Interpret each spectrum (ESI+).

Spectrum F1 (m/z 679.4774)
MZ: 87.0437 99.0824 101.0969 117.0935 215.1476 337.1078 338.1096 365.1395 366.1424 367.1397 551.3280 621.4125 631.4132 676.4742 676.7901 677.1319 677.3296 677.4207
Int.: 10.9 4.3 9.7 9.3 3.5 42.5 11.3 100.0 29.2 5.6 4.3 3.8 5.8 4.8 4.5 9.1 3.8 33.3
Small ions: 101.0969 C6H13O+, 87.0437 C4H7O2+. No formula scored well. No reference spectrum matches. Retention time: 611 s.

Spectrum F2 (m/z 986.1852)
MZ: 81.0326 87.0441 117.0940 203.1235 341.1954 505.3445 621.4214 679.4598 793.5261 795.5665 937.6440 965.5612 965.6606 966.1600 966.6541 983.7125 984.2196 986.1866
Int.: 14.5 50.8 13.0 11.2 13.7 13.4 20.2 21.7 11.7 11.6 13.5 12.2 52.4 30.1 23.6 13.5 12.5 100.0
Small ions: 87.0441 C4H7O2+. No formula scored well. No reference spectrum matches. Retention time: 602 s.

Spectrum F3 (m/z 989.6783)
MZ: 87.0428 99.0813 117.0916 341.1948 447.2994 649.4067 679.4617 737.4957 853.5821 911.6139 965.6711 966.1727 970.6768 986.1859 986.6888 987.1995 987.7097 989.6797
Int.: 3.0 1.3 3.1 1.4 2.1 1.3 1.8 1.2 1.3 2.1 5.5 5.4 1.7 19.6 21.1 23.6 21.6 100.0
Small ions: 117.0916 C6H13O2+, 99.0813 C6H11O+. No formula scored well. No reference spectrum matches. Retention time: 601 s.

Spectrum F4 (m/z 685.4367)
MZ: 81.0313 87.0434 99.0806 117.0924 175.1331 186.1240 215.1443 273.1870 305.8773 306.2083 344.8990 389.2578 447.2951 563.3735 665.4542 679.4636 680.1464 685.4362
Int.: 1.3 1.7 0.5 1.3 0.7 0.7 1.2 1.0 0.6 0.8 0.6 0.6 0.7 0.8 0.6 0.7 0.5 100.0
Best ion formula, uncertain: C42H63NaO4P+. Another ion of the same compound would help confirm this. Retention time: 615 s.

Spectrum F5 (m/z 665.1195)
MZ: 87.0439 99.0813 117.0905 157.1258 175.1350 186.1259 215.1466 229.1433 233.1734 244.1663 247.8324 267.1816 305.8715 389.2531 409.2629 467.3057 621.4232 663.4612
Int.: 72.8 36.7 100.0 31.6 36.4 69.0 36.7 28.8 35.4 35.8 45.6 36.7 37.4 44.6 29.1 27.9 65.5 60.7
Small ions: 99.0813 C6H11O+, 87.0439 C4H7O2+. No formula scored well. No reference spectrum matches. Retention time: 599 s.

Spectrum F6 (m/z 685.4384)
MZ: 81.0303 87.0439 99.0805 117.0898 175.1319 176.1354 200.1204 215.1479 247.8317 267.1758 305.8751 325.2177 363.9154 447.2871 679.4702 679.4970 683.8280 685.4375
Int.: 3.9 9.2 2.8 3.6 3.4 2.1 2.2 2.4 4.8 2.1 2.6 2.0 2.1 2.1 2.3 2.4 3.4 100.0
Best ion formula, uncertain: C42H63NaO4P+. Another ion of the same compound would help confirm this. Retention time: 614 s.

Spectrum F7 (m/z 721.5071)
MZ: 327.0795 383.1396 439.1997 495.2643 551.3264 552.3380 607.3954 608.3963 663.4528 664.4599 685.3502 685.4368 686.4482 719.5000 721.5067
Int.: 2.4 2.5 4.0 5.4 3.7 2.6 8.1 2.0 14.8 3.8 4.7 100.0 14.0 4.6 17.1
Best ion formula, uncertain: C44H70N2O4P+. Another ion of the same compound would help confirm this. Much of the strong signal is not assigned to this ion. Retention time: 615 s.

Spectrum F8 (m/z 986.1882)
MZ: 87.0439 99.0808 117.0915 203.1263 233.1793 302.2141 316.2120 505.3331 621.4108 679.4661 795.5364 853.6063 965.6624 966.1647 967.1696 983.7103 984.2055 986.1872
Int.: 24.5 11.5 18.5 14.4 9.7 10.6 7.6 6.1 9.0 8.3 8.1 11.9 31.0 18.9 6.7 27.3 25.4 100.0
Small ions: 117.0915 C6H13O2+, 99.0808 C6H11O+, 87.0439 C4H7O2+. No formula scored well. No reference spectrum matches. Retention time: 604 s.

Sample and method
Sample origin: Homo sapiens
MS platform: maXis
Study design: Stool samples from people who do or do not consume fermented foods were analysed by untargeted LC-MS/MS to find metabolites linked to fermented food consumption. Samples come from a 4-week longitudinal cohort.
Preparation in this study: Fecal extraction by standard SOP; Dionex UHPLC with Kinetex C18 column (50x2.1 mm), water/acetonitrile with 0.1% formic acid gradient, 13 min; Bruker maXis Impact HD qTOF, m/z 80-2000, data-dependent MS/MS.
Material: feces
Dataset: Danone fermentation study
